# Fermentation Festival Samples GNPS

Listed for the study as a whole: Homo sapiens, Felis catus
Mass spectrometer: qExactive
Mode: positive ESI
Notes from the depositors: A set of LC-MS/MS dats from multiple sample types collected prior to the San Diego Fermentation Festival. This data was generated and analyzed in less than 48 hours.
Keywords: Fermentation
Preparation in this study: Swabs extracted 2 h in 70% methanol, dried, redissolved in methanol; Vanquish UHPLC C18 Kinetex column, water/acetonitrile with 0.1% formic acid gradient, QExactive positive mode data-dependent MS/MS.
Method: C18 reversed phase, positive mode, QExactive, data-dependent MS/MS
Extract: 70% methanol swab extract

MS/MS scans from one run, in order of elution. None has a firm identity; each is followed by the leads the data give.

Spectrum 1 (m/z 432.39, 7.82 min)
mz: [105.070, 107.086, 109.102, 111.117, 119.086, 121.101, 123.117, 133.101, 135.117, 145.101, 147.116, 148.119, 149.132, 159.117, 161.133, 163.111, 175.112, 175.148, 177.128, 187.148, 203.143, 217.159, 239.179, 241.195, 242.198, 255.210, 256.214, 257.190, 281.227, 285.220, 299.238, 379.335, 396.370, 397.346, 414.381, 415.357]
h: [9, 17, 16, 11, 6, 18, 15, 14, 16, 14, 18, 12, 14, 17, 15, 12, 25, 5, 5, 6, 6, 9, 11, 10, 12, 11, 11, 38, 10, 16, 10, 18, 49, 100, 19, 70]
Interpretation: Fragments with one fitting formula: 163.111 C11H15O+, 161.133 C12H17+, 159.117 C12H15+, 149.132 C11H17+, 147.116 C11H15+, 145.101 C11H13+, 135.117 C10H15+, 133.101 C10H13+, 123.117 C9H15+, 119.086 C9H11+, 111.117 C8H15+, 109.102 C8H13+, 107.086 C8H11+, 105.070 C8H9+.

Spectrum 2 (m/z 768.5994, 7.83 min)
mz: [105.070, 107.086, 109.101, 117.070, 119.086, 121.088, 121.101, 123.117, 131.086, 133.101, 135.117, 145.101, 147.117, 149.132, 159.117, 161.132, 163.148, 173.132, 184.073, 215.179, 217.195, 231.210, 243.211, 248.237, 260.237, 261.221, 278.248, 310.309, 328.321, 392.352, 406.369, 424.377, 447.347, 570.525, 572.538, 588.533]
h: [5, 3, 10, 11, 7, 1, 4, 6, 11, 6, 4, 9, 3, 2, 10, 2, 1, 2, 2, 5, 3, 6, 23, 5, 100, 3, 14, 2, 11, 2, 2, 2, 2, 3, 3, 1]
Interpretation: Fragments with one fitting formula: 159.117 C12H15+, 145.101 C11H13+, 133.101 C10H13+, 131.086 C10H11+, 123.117 C9H15+, 119.086 C9H11+, 117.070 C9H9+, 109.101 C8H13+, 105.070 C8H9+.

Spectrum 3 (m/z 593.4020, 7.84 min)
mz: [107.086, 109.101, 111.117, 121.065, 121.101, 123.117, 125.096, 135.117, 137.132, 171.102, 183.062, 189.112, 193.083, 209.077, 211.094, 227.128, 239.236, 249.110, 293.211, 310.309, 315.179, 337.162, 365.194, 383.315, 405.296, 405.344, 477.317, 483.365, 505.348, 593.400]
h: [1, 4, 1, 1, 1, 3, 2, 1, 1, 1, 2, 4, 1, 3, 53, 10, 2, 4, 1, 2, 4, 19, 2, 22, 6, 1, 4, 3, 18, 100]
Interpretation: Fragments with one fitting formula: 109.101 C8H13+.
